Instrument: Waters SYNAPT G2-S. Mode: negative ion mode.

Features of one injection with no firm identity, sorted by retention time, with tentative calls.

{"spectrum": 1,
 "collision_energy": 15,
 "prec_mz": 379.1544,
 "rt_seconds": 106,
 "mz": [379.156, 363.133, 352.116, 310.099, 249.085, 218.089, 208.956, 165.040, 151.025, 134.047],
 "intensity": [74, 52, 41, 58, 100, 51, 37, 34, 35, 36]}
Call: Formula candidates: C15H27N2O7S- (score 0.12, explains 63%).

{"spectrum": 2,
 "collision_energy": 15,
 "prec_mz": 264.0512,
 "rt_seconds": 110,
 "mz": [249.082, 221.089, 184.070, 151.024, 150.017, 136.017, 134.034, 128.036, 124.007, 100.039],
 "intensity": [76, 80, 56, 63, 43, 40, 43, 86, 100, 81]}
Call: Ion formula probably C12H10NO6-. Some main peaks are unassigned, so the spectrum may be mixed.

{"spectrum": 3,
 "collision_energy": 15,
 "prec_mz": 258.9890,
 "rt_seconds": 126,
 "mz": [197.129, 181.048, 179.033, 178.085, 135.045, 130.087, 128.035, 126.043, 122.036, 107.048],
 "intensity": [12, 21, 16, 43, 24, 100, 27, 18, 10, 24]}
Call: Mass differences fit SO3 to 179.033.

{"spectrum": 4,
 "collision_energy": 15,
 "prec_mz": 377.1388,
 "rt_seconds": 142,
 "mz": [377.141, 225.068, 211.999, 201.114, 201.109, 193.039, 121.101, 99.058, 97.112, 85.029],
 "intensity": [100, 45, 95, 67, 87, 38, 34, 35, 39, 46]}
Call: Mass differences fit C6H8O6 to 201.109.

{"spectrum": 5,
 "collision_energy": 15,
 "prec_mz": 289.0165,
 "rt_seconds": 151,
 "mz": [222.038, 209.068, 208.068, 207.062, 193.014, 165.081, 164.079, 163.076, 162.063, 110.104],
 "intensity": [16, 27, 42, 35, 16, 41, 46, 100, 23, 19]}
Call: No annotation.

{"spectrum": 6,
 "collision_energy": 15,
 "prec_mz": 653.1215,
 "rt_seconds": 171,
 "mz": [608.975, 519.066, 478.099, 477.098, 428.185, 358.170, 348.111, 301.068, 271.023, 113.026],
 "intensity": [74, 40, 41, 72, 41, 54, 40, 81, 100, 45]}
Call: No annotation.

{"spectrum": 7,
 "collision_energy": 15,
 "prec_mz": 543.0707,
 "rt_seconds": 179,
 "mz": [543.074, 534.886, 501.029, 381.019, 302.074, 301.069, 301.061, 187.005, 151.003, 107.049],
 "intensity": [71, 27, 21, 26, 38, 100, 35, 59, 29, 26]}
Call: Mass differences fit C6H10O5 to 381.019.

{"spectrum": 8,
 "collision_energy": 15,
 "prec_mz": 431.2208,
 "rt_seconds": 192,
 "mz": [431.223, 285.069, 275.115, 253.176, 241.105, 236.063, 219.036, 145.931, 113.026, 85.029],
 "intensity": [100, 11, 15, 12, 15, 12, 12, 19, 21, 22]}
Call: No annotation.

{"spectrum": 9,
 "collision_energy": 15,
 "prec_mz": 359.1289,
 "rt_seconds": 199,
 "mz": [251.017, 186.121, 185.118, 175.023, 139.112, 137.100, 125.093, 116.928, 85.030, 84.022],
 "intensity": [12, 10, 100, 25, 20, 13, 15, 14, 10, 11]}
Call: No annotation.

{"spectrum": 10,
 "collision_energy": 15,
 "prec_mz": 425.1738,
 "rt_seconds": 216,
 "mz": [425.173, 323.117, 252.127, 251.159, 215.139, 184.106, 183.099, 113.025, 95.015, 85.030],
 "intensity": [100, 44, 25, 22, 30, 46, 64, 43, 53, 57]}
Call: No confident match or formula.

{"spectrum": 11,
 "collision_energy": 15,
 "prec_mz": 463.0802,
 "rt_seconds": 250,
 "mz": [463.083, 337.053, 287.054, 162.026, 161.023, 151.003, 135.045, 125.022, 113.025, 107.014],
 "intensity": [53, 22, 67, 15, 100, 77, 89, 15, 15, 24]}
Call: Unknown.

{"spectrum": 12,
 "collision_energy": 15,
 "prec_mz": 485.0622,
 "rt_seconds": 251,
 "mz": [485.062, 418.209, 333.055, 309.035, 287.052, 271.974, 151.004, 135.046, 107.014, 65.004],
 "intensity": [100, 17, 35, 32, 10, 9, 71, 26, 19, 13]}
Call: Not annotated.

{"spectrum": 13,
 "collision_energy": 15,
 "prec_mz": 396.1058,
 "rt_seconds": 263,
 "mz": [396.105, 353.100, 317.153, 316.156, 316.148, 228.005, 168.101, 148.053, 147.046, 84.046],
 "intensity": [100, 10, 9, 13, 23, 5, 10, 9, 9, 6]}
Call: Mass differences fit HNCO to 353.100, SO3 to 316.148.

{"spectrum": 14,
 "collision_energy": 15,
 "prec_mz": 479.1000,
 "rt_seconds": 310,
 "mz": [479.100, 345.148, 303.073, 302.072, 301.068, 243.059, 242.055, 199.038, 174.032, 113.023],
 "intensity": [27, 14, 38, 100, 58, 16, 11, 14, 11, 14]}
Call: No annotation.

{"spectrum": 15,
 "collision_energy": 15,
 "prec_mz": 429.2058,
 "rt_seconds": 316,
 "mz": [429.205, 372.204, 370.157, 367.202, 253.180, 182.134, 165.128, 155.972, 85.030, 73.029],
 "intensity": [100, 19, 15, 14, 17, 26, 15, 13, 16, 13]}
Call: Unknown.

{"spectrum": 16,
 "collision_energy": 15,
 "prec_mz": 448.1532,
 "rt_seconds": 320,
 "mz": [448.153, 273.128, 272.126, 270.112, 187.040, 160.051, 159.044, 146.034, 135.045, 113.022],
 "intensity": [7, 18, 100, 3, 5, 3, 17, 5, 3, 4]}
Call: Formula candidates: C21H26N3O6S- (score 0.35, explains 92%).

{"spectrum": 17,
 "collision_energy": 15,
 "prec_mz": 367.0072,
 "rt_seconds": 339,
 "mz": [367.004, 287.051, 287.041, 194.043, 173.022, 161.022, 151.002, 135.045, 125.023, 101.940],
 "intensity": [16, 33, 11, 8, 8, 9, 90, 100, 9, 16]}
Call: Mass differences fit SO3 to 287.051, HPO3 to 287.041.

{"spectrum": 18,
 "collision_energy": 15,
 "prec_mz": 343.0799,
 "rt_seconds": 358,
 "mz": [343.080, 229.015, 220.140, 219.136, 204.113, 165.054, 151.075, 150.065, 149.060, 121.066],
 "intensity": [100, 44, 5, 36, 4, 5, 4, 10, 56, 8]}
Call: Formula candidates: C14H19N2O4S2- (score 0.12, explains 89%).

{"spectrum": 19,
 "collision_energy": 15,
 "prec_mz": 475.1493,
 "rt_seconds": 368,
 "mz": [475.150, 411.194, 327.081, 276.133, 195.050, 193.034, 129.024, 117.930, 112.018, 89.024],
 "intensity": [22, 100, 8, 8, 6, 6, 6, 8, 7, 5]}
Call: Not annotated.

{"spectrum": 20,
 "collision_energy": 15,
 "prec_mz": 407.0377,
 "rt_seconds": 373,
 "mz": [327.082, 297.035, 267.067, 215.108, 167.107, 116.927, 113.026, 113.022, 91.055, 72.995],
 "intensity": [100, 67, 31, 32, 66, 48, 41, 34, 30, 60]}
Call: Mass differences fit SO3 to 327.082.

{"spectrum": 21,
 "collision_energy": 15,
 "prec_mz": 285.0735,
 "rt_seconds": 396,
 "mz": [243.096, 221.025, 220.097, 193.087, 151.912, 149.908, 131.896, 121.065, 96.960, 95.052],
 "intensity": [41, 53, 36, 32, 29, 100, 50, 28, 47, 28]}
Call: Not annotated.

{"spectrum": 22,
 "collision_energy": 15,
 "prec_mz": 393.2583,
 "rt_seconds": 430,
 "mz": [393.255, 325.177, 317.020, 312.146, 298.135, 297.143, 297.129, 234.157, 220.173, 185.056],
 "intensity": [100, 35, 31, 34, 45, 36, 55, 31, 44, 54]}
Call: Not annotated.

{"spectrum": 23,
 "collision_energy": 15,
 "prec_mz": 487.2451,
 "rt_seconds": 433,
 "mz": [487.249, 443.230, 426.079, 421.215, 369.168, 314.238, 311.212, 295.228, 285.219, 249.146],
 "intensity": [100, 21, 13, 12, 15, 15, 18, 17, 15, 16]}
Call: Mass differences fit C6H8O6 to 311.212. Formula candidates: C26H35N2O7- (score 0.22, explains 72%).

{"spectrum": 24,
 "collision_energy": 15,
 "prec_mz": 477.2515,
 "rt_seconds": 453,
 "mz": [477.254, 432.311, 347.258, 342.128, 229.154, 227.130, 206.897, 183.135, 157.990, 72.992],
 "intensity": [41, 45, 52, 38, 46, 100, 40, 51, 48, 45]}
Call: Not annotated.

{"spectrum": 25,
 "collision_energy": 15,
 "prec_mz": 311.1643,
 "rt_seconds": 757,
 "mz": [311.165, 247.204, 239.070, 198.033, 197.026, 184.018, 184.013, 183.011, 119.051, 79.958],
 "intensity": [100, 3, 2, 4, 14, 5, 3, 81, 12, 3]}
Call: Ion formula probably C20H23O3-. A better scan would help confirm this.

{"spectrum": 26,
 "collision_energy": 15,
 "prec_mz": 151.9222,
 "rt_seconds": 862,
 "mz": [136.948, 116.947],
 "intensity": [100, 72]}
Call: Likely inorganic or metal-containing ion. A better scan would help confirm this. Estimated probability 0.71.
